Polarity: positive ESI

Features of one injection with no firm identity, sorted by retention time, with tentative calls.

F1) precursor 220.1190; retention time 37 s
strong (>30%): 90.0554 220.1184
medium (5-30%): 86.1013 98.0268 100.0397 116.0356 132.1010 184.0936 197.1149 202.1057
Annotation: [M+H]+ of C9H17NO5; best candidate, uncertain: pantothenic acid, CC(C)(CO)C(O)C(=O)NCCC(=O)O.
Fragment ions: 90.0554 = C3H8NO2+; 100.0397 = C4H6NO2+; 132.1010 = C6H14NO2+; 220.1184 = C9H18NO5+ (precursor)
Candidates for C9H17NO5 [M+H]+, with the chance of each: pantothenic acid, CC(C)(CO)C(O)C(=O)NCCC(=O)O: 58%; 2-[(2,4-dihydroxy-3,3-dimethylbutanoyl)amino]propanoic acid, CC(NC(=O)C(O)C(C)(C)CO)C(=O)O: 3%; something else: 39%

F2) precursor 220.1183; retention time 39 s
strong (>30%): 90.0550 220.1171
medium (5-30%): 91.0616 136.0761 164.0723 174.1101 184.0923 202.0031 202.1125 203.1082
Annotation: C9H18NO5+; most likely C9H17NO5 as [M+H]+. No structure assigned.

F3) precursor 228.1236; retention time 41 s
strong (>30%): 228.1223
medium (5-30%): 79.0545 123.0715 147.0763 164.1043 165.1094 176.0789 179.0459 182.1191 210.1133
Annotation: The ion is C11H18NO4+.

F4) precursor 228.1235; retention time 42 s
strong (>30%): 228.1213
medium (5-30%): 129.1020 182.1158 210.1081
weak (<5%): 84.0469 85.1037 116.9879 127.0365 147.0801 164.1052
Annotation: The ion is C11H18NO4+.

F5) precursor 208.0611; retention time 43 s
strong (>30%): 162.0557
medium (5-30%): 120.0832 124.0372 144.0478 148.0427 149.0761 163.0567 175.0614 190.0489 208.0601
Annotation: C10H10NO4+; most likely C10H9NO4 as [M+H]+. No structure assigned. This scan alone may not settle the call.
Fragment ions: 162.0557 = C9H8NO2+; 190.0489 = C10H8NO3+; 208.0601 = C10H10NO4+ (precursor)

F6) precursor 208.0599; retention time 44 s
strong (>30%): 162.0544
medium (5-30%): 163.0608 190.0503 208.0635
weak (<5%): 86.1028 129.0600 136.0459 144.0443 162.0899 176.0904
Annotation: C10H10NO4+; most likely C10H9NO4 as [M+H]+. No structure assigned. This scan alone may not settle the call.
Fragment ions: 162.0544 = C9H8NO2+; 190.0503 = C10H8NO3+

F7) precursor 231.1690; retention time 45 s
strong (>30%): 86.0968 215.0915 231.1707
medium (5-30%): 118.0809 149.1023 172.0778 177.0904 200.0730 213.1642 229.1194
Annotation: C11H23N2O3+; most likely C11H22N2O3 as [M+H]+. No structure assigned. This scan alone may not settle the call.
Fragment ions: 86.0968 = C5H12N+; 231.1707 = C11H23N2O3+ (precursor)

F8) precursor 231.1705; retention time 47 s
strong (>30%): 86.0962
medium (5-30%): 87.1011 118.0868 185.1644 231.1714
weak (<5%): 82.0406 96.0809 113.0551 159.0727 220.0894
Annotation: Tentatively H-Ile-Val-OH, CCC(C)C(N)C(=O)NC(C(=O)O)C(C)C or a related isomer (C11H22N2O3, [M+H]+).
Fragment ions: 86.0962 = C5H12N+; 118.0868 = C5H12NO2+; 185.1644 = C10H21N2O+; 231.1714 = C11H23N2O3+ (precursor)
Candidates for C11H22N2O3 [M+H]+, with the chance of each: H-Ile-Val-OH, CCC(C)C(N)C(=O)NC(C(=O)O)C(C)C: 49%; Leucylvaline, CC(C)CC(N)C(=O)NC(C(=O)O)C(C)C: 6%; something else: 45%

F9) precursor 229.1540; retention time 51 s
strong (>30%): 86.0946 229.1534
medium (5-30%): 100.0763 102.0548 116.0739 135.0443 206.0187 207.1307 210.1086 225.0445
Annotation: The ion is C11H21N2O3+. This scan alone may not settle the call.

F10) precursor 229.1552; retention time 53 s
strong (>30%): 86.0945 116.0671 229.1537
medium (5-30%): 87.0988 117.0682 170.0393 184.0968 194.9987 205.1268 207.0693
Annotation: C11H21N2O3+; most likely C11H20N2O3 as [M+H]+. No structure assigned. Some main peaks are unassigned, so the spectrum may be mixed.

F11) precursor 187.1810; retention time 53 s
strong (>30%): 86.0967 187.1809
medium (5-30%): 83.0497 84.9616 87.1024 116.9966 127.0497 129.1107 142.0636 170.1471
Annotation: The ion is C10H23N2O+. This scan alone may not settle the call.

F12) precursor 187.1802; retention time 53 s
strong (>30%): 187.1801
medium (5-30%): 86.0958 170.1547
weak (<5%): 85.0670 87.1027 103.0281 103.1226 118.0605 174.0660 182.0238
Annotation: C10H23N2O+; most likely C10H22N2O as [M+H]+. No structure assigned.

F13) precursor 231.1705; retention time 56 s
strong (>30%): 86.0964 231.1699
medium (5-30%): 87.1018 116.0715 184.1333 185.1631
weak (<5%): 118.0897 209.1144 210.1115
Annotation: C11H23N2O3+; most likely C11H22N2O3 as [M+H]+. No structure assigned. This scan alone may not settle the call.
Fragment ions: 86.0964 = C5H12N+; 116.0715 = C5H10NO2+; 184.1333 = C10H18NO2+; 231.1699 = C11H23N2O3+ (precursor)

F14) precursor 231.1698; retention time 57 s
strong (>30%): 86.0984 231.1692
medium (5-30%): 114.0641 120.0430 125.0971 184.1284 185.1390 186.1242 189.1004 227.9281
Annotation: The ion is C11H23N2O3+. This scan alone may not settle the call.

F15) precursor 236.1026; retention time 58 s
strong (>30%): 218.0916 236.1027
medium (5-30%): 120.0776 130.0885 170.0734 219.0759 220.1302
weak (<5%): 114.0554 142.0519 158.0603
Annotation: Ion formula probably C11H14N3O3+. This scan alone may not settle the call.
Fragment ions: 114.0554 = C5H8NO2+; 142.0519 = C9H6N2+•; 158.0603 = C10H8NO+; 218.0916 = C11H12N3O2+; 219.0759 = C11H11N2O3+; 236.1027 = C11H14N3O3+ (precursor)
